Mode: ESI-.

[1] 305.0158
61.988 [13], 78.957 [100] O3P-,
96.967 [12], 100.975 [24],
101.004 [24], 182.933 [54] C2O8P- (C7H10N2 lost)
Annotation: Tentative composition C9H10N2O8P-. A better scan would help confirm this. Observed at 315 s. CE 30.

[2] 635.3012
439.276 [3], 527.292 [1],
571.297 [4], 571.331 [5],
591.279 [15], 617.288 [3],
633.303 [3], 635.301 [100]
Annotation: Precursor loses H2O to 617.288. Tentative formulas, best first: C32H47N2O9S- 0.12. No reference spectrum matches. Observed at 289 s. CE 30.

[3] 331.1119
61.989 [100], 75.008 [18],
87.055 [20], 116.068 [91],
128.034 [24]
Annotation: Low-mass fragments fit 87.055 C3H7N2O-, 75.008 C2H3O3-. Tentative formulas, best first: C17H19N2O3S- 0.48. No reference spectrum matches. The spectrum may be mixed. Observed at 311 s. CE 30.

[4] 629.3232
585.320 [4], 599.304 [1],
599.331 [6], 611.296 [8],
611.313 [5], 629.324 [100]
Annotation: Precursor loses H2O to 611.313. Tentative formulas, best first: C34H49N2O7S- 0.13. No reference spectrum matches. Observed at 304 s. CE 30.

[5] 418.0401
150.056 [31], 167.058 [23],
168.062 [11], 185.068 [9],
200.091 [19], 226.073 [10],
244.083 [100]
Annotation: Tentative formulas, best first: C10H18N3O11P2- 0.22. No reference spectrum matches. Observed at 318 s. CE 30.

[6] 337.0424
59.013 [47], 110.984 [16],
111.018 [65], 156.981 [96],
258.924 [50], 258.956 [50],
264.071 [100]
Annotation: Precursor loses C6H12O6 to 156.981. Low-mass fragments fit 59.013 C2H3O2-. Tentative formulas, best first: C10H14N2O9P- 0.35. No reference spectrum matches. The spectrum may be mixed. Observed at 294 s. CE 30.

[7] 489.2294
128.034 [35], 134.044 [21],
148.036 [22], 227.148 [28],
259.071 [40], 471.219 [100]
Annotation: Precursor loses H2O to 471.219. No formula scored well. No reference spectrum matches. Observed at 295 s. CE 30.

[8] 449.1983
115.002 [32] C4H3O4-, 132.034 [9],
164.065 [10], 186.121 [46],
218.075 [22] C7H12N3O5-, 235.099 [23],
333.183 [100] C18H25N2O4- (C3H4N2O3 lost), 334.167 [100] C18H24NO5- (C3H5N3O2 lost),
405.217 [68] C20H29N4O5- (CO2 lost)
Annotation: C21H29N4O7-; most likely C21H30N4O7 as [M-H]-. No structure assigned. A better scan would help confirm this. Observed at 302 s. CE 30.

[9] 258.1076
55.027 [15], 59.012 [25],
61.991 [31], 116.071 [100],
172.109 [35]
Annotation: Precursor loses C3H2O3 to 172.109. Low-mass fragments fit 116.071 C5H10NO2-, 59.012 C2H3O2-. No formula scored well. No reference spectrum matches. The spectrum may be mixed. Observed at 295 s. CE 30.

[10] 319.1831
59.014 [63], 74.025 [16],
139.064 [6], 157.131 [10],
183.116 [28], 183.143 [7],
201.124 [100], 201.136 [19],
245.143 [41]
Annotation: Low-mass fragments fit 74.025 C2H4NO2-, 59.014 C2H3O2-. No formula scored well. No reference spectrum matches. Observed at 309 s. CE 30.

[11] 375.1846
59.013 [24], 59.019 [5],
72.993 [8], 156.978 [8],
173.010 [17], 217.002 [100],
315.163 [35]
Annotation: Precursor loses C2H4O2 to 315.163. Low-mass fragments fit 72.993 C2HO3-, 59.013 C2H3O2-. No formula scored well. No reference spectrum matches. The spectrum may be mixed. Observed at 293 s. CE 30.

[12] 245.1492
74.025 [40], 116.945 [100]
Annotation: Tentative composition C11H21N2O4-. Much of the strong signal is not assigned to this ion. Observed at 312 s. CE 30.

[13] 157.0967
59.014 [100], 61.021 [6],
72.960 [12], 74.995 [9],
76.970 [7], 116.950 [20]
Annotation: Low-mass fragments fit 59.014 C2H3O2-. Tentative formulas, best first: C7H13N2O2- 0.08. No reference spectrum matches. The spectrum may be mixed. Observed at 301 s. CE 30.

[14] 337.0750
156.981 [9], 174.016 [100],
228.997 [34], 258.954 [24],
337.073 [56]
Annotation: Tentatively ascorbyl glucoside, O=C1OC(C(O)CO)C(O)=C1OC1OC(CO)C(O)C(O)C1O or a related isomer (C12H18O11, [M-H]-). Observed at 290 s. CE 30.
Candidates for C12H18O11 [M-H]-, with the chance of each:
  ascorbyl glucoside, O=C1OC(C(O)CO)C(O)=C1OC1OC(CO)C(O)C(O)C1O 0.62
  none of these 0.38

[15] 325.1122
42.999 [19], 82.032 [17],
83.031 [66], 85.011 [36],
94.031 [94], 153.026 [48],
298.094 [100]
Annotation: Tentative formulas, best first: C16H16F3N2O2- 0.50. The first would be C16H17F3N2O2 as [M-H]-. Under C16H16F3N2O2-: main product ions: 82.032 CH5FNO2-, 42.999 C2F-. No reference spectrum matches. The spectrum may be mixed. Observed at 293 s. CE 30.

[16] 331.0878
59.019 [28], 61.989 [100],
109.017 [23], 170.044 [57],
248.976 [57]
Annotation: Tentative composition C10H19O12-. Another ion of the same compound would help confirm this. Much of the strong signal is not assigned to this ion. Observed at 291 s. CE 30.

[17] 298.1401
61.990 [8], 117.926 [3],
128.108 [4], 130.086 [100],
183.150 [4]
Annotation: Tentative formulas, best first: C13H20N3O5- 0.67. The first would be C13H21N3O5 as [M-H]-. Under C13H20N3O5-: fragment formulas: 183.150 C10H19N2O-, 130.086 C6H12NO2-. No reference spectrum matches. Observed at 299 s. CE 30.

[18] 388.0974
142.047 [97], 202.077 [87],
268.048 [100] C8H11FNO8- (C4H6F2N2 lost)
Annotation: C12H17F3N3O8-; most likely C10H17N3O6 as [M+CF3COO]-. No structure assigned. Another ion of the same compound would help confirm this. Observed at 318 s. CE 30.

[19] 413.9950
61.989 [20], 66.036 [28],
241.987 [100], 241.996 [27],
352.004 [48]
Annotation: Low-mass fragments fit 66.036 C4H4N-. No formula scored well. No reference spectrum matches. Observed at 294 s. CE 30.

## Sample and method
Instrument: ABI Sciex 6600 TripleTOF
Sample metadata: run type: pooled QC; method: HILIC, negative mode; material: Holobiont; sample source: holobiont; chromatography: HILIC; ACQUITY UPLC BEH Amide (100 x 2.1mm,1.7um)
Dataset: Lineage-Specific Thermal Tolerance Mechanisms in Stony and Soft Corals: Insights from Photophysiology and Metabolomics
